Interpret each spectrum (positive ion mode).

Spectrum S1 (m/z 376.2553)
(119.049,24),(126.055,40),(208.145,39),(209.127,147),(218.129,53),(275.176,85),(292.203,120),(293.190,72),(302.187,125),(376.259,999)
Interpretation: Tentatively CC(C)(C)C(=O)Nc1cc(NC(=O)C(C)(C)C)cc(NC(=O)C(C)(C)C)c1 (C21H33N3O3, [M+H]+). Likely class: Benzene and substituted derivatives. Retention 584 s.
Chance of each structure for C21H33N3O3 [M+H]+: CC(C)(C)C(=O)Nc1cc(NC(=O)C(C)(C)C)cc(NC(=O)C(C)(C)C)c1 (70%); none of these (30%)
Fragment ions: 119.049: C8H7O+; 126.055: C6H8NO2+; 208.145: C11H18N3O+; 209.127: C11H17N2O2+; 218.129: C12H16N3O+; 275.176: C16H23N2O2+; 292.203: C16H26N3O2+ (loss of C5H8O); 302.187: C17H24N3O2+ (loss of C4H10O); 376.259: C21H34N3O3+ (precursor)

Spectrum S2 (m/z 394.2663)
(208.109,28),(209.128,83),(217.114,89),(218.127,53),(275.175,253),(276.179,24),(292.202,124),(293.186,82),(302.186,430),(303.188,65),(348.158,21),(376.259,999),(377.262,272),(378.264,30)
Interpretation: Likely formula C21H35N3O4 ([M+H]+, ion C21H36N3O4+). Retention 572 s.
Chance of each structure for C21H35N3O4 [M+H]+: CC(C)(C)C(=O)NCC1OC(Cc2cc(CN3CCCCC3)on2)CCC1O (in silico) (10%); none of these (90%)
Fragment ions: 209.128: C11H17N2O2+; 218.127: C12H16N3O+; 275.175: C16H23N2O2+; 292.202: C16H26N3O2+; 293.186: C16H25N2O3+; 376.259: C21H34N3O3+ (loss of H2O)

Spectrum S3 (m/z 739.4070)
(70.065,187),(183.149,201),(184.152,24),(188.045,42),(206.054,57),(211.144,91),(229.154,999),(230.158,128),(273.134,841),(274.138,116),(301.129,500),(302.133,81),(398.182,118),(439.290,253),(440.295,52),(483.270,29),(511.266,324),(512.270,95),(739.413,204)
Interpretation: Likely formula C37H54N8O8 ([M+H]+, ion C37H55N8O8+). Likely class: Carboxylic acids and derivatives. Retention 524 s.
Fragment ions: 70.065: C4H8N+; 183.149: C10H19N2O+; 188.045: C9H6N3O2+; 211.144: C11H19N2O2+; 229.154: C11H21N2O3+; 739.413: C37H55N8O8+ (precursor)

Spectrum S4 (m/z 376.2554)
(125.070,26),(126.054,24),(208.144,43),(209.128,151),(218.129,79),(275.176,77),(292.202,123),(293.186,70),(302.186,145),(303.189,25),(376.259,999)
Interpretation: Likely CC(C)(C)C(=O)Nc1cc(NC(=O)C(C)(C)C)cc(NC(=O)C(C)(C)C)c1 (C21H33N3O3, [M+H]+). Likely class: Benzene and substituted derivatives. Retention 583 s.
Chance of each structure for C21H33N3O3 [M+H]+: CC(C)(C)C(=O)Nc1cc(NC(=O)C(C)(C)C)cc(NC(=O)C(C)(C)C)c1 (71%); none of these (29%)
Fragment ions: 125.070: C6H9N2O+; 126.054: C6H8NO2+; 208.144: C11H18N3O+; 209.128: C11H17N2O2+; 218.129: C12H16N3O+; 275.176: C16H23N2O2+ (*c1cc(NC(=O)C(C)(C)C)cc(NC(=O)C(C)(C)C)c1); 292.202: C16H26N3O2+ (*Nc1cc(NC(=O)C(C)(C)C)cc(NC(=O)C(C)(C)C)c1); 293.186: C16H25N2O3+ (loss of C5H9N); 302.186: C17H24N3O2+ (loss of C4H10O); 376.259: C21H34N3O3+ (precursor)

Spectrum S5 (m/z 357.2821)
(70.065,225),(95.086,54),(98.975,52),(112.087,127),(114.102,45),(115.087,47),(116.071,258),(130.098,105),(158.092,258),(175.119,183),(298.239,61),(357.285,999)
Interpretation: Tentatively Arg-C12:0, CCCCCCCCCCCC(=O)NC(CCCNC(=N)N)C(=O)O or a related isomer (C18H36N4O3, [M+H]+). Likely class: Carboxylic acids and derivatives. Retention 536 s.
Chance of each structure for C18H36N4O3 [M+H]+: Arg-C12:0, CCCCCCCCCCCC(=O)NC(CCCNC(=N)N)C(=O)O (68%); none of these (32%)
Fragment ions: 70.065: C4H8N+; 95.086: C7H11+; 112.087: C5H10N3+; 114.102: C5H12N3+; 115.087: C5H11N2O+; 116.071: C5H10NO2+; 130.098: C5H12N3O+; 158.092: C6H12N3O2+; 175.119: C6H15N4O2+; 298.239: C17H32NO3+ (loss of CH5N3); 357.285: C18H37N4O3+ (precursor)

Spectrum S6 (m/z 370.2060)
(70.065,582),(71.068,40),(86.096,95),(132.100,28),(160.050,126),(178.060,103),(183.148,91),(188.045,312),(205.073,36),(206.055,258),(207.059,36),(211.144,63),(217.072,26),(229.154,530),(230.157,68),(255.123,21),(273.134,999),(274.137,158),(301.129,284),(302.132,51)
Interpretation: Small ions: 86.096 C5H12N+, 70.065 C4H8N+. Commonly read as 70.065 (proline immonium), though other structures fit. No confident formula. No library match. Retention 524 s.

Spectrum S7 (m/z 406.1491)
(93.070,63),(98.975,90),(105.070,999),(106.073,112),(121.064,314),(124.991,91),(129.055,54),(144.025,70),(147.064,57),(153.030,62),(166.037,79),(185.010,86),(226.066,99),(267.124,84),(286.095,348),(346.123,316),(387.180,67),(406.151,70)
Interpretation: Small ions: 105.070 C8H9+, 93.070 C7H9+. No confident formula. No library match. Retention 545 s.

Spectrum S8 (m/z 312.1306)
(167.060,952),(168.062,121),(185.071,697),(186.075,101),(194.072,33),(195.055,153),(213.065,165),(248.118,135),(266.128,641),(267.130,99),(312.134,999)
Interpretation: Tentatively CC(C)C(NC(=O)c1cc2c(cn1)[nH]c1ccccc12)C(=O)O (C17H17N3O3, [M+H]+). Retention 572 s.
Chance of each structure for C17H17N3O3 [M+H]+: CC(C)C(NC(=O)c1cc2c(cn1)[nH]c1ccccc12)C(=O)O (58%); CC(C)C(NC(=O)c1nccc2c1[nH]c1ccccc12)C(=O)O (in silico) (5%); none of these (37%)
Fragment ions: 167.060: C11H7N2+; 185.071: C11H9N2O+; 195.055: C12H7N2O+; 213.065: C12H9N2O2+ (loss of C5H9NO); 248.118: C16H14N3+ (loss of CH2O2 + H2O); 266.128: C16H16N3O+ (loss of CH2O2); 312.134: C17H18N3O3+ (precursor)

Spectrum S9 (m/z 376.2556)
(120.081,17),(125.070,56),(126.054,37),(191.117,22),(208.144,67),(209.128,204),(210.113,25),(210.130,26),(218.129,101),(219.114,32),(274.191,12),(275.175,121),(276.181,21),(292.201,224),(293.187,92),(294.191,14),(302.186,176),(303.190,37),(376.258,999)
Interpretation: Likely CC(C)(C)C(=O)Nc1cc(NC(=O)C(C)(C)C)cc(NC(=O)C(C)(C)C)c1 (C21H33N3O3, [M+H]+). Retention 566 s.
Chance of each structure for C21H33N3O3 [M+H]+: CC(C)(C)C(=O)Nc1cc(NC(=O)C(C)(C)C)cc(NC(=O)C(C)(C)C)c1 (71%); none of these (29%)
Fragment ions: 120.081: C8H10N+; 125.070: C6H9N2O+; 126.054: C6H8NO2+; 191.117: C11H15N2O+; 208.144: C11H18N3O+; 209.128: C11H17N2O2+; 210.113: C11H16NO3+; 218.129: C12H16N3O+; 219.114: C12H15N2O2+; 274.191: C16H24N3O+; 275.175: C16H23N2O2+ (*c1cc(NC(=O)C(C)(C)C)cc(NC(=O)C(C)(C)C)c1); 292.201: C16H26N3O2+ (*Nc1cc(NC(=O)C(C)(C)C)cc(NC(=O)C(C)(C)C)c1); 293.187: C16H25N2O3+ (loss of C5H9N); 302.186: C17H24N3O2+ (loss of C4H10O); 376.258: C21H34N3O3+ (precursor)

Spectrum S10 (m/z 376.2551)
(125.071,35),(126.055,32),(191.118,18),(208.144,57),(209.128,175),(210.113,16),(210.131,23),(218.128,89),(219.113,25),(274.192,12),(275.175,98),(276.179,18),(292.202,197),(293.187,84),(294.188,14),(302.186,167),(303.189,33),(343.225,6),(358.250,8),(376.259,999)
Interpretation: Likely CC(C)(C)C(=O)Nc1cc(NC(=O)C(C)(C)C)cc(NC(=O)C(C)(C)C)c1 (C21H33N3O3, [M+H]+). Likely class: Benzene and substituted derivatives. Retention 567 s.
Chance of each structure for C21H33N3O3 [M+H]+: CC(C)(C)C(=O)Nc1cc(NC(=O)C(C)(C)C)cc(NC(=O)C(C)(C)C)c1 (71%); none of these (29%)
Fragment ions: 125.071: C6H9N2O+; 126.055: C6H8NO2+; 191.118: C11H15N2O+; 208.144: C11H18N3O+; 209.128: C11H17N2O2+; 210.113: C11H16NO3+; 218.128: C12H16N3O+; 219.113: C12H15N2O2+; 274.192: C16H24N3O+; 275.175: C16H23N2O2+ (*c1cc(NC(=O)C(C)(C)C)cc(NC(=O)C(C)(C)C)c1); 292.202: C16H26N3O2+ (*Nc1cc(NC(=O)C(C)(C)C)cc(NC(=O)C(C)(C)C)c1); 302.186: C17H24N3O2+ (loss of C4H10O); 376.259: C21H34N3O3+ (precursor)

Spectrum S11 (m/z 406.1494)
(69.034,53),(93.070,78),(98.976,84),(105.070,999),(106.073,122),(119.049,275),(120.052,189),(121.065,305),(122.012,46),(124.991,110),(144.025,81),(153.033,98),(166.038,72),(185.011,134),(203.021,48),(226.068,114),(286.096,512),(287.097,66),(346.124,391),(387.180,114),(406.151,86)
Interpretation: Small ions: 105.070 C8H9+, 93.070 C7H9+. No confident formula. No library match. Retention 548 s.

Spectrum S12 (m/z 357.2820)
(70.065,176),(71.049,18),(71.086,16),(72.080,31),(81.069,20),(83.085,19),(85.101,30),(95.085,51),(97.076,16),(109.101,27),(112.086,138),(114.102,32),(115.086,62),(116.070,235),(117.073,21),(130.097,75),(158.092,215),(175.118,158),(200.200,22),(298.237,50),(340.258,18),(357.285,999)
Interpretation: Tentatively Arg-C12:0, CCCCCCCCCCCC(=O)NC(CCCNC(=N)N)C(=O)O or a related isomer (C18H36N4O3, [M+H]+). Likely class: Carboxylic acids and derivatives. Retention 538 s.
Chance of each structure for C18H36N4O3 [M+H]+: Arg-C12:0, CCCCCCCCCCCC(=O)NC(CCCNC(=N)N)C(=O)O (68%); none of these (32%)
Fragment ions: 70.065: C4H8N+; 71.049: C4H7O+; 71.086: C5H11+; 72.080: C4H10N+; 81.069: C6H9+; 83.085: C6H11+; 85.101: C6H13+; 95.085: C7H11+; 97.076: C5H9N2+; 109.101: C8H13+; 112.086: C5H10N3+; 114.102: C5H12N3+; 115.086: C5H11N2O+; 116.070: C5H10NO2+; 130.097: C5H12N3O+; 158.092: C6H12N3O2+; 175.118: C6H15N4O2+; 200.200: C12H26NO+; 298.237: C17H32NO3+ (loss of CH5N3); 340.258: C18H34N3O3+ (loss of NH3); 357.285: C18H37N4O3+ (precursor)

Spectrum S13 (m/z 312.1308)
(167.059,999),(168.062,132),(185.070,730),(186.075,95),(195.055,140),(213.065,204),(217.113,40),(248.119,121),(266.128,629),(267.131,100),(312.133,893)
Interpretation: Tentatively CC(C)C(NC(=O)c1cc2c(cn1)[nH]c1ccccc12)C(=O)O (C17H17N3O3, [M+H]+). Retention 571 s.
Chance of each structure for C17H17N3O3 [M+H]+: CC(C)C(NC(=O)c1cc2c(cn1)[nH]c1ccccc12)C(=O)O (58%); CC(C)C(NC(=O)c1nccc2c1[nH]c1ccccc12)C(=O)O (in silico) (5%); none of these (37%)
Fragment ions: 167.059: C11H7N2+; 185.070: C11H9N2O+; 195.055: C12H7N2O+; 213.065: C12H9N2O2+ (loss of C5H9NO); 248.119: C16H14N3+ (loss of CH2O2 + H2O); 266.128: C16H16N3O+ (loss of CH2O2); 312.133: C17H18N3O3+ (precursor)

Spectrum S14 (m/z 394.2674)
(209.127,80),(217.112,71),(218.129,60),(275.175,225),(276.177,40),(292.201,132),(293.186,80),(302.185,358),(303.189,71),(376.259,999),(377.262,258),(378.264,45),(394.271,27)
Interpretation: Likely formula C21H35N3O4 ([M+H]+, ion C21H36N3O4+). Retention 569 s.
Chance of each structure for C21H35N3O4 [M+H]+: CC(C)(C)C(=O)NCC1OC(Cc2cc(CN3CCCCC3)on2)CCC1O (in silico) (10%); none of these (90%)
Fragment ions: 209.127: C11H17N2O2+; 218.129: C12H16N3O+; 275.175: C16H23N2O2+; 292.201: C16H26N3O2+; 293.186: C16H25N2O3+; 376.259: C21H34N3O3+ (loss of H2O); 394.271: C21H36N3O4+ (precursor)

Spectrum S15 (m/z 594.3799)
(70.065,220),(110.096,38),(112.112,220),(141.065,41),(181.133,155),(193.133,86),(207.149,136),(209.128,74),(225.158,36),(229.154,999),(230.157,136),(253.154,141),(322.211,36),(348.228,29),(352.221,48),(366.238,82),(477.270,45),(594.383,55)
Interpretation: Small ions: 112.112 C7H14N+, 70.065 C4H8N+. Commonly read as 70.065 (proline immonium), though other structures fit. No confident formula. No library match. Retention 518 s.

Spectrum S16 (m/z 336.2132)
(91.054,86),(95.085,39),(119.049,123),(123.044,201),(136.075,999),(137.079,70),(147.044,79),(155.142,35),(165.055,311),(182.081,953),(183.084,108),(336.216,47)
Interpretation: Likely C10:0 N-Acyl Tyrosine, CCCCCCCCCC(=O)NC(Cc1ccc(O)cc1)C(=O)O (C19H29NO4, [M+H]+). Retention 583 s.
Chance of each structure for C19H29NO4 [M+H]+: C10:0 N-Acyl Tyrosine, CCCCCCCCCC(=O)NC(Cc1ccc(O)cc1)C(=O)O (77%); none of these (23%)
Fragment ions: 91.054: C7H7+ benzyl/tropylium; 119.049: C8H7O+; 123.044: C7H7O2+; 136.075: C8H10NO+ tyrosine immonium; 147.044: C9H7O2+; 165.055: C9H9O3+ (*C(Cc1ccc(O)cc1)C(=O)O); 182.081: C9H12NO3+ (*NC(Cc1ccc(O)cc1)C(=O)O); 336.216: C19H30NO4+ (precursor)

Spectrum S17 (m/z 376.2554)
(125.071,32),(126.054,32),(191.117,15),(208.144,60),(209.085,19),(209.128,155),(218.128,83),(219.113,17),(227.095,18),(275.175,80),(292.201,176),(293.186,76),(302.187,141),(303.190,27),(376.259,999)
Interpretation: Likely CC(C)(C)C(=O)Nc1cc(NC(=O)C(C)(C)C)cc(NC(=O)C(C)(C)C)c1 (C21H33N3O3, [M+H]+). Likely class: Benzene and substituted derivatives. Retention 581 s.
Chance of each structure for C21H33N3O3 [M+H]+: CC(C)(C)C(=O)Nc1cc(NC(=O)C(C)(C)C)cc(NC(=O)C(C)(C)C)c1 (71%); none of these (29%)
Fragment ions: 125.071: C6H9N2O+; 126.054: C6H8NO2+; 191.117: C11H15N2O+; 208.144: C11H18N3O+; 209.128: C11H17N2O2+; 218.128: C12H16N3O+; 219.113: C12H15N2O2+; 275.175: C16H23N2O2+ (*c1cc(NC(=O)C(C)(C)C)cc(NC(=O)C(C)(C)C)c1); 292.201: C16H26N3O2+ (*Nc1cc(NC(=O)C(C)(C)C)cc(NC(=O)C(C)(C)C)c1); 293.186: C16H25N2O3+ (loss of C5H9N); 302.187: C17H24N3O2+ (loss of C4H10O); 376.259: C21H34N3O3+ (precursor)

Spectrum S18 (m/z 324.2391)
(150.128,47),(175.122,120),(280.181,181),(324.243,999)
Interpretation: Likely 4-[4-(diethylamino)benzenecarboximidoyl]-N,N-diethylaniline, CCN(CC)c1ccc(C(=N)c2ccc(N(CC)CC)cc2)cc1 (C21H29N3, [M+H]+). Likely class: Benzene and substituted derivatives. Retention 588 s.
Chance of each structure for C21H29N3 [M+H]+: 4-[4-(diethylamino)benzenecarboximidoyl]-N,N-diethylaniline, CCN(CC)c1ccc(C(=N)c2ccc(N(CC)CC)cc2)cc1 (72%); 4-[[4-(diethylamino)phenyl]iminomethyl]-N,N-diethylaniline, CCN(CC)c1ccc(C=Nc2ccc(N(CC)CC)cc2)cc1 (3%); none of these (25%)
Fragment ions: 150.128: C10H16N+ (*c1ccc(N(CC)CC)cc1); 175.122: C11H15N2+ (*C(=N)c1ccc(N(CC)CC)cc1); 280.181: C18H22N3+ (loss of C3H8); 324.243: C21H30N3+ (precursor)

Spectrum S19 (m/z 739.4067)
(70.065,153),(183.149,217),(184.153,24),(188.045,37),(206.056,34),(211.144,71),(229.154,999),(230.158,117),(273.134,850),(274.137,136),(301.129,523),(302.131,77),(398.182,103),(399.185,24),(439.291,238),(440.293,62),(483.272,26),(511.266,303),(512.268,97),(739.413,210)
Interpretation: Likely formula C37H54N8O8 ([M+H]+, ion C37H55N8O8+). Likely class: Carboxylic acids and derivatives. Retention 525 s.
Fragment ions: 70.065: C4H8N+; 183.149: C10H19N2O+; 211.144: C11H19N2O2+; 229.154: C11H21N2O3+; 739.413: C37H55N8O8+ (precursor)

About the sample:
Source: Burkholderia
Mass spectrometer: impact
Extract: ethyl acetate
Medium: LB
Time: 48 h
Data set: Burkholderia trimethoprim LB
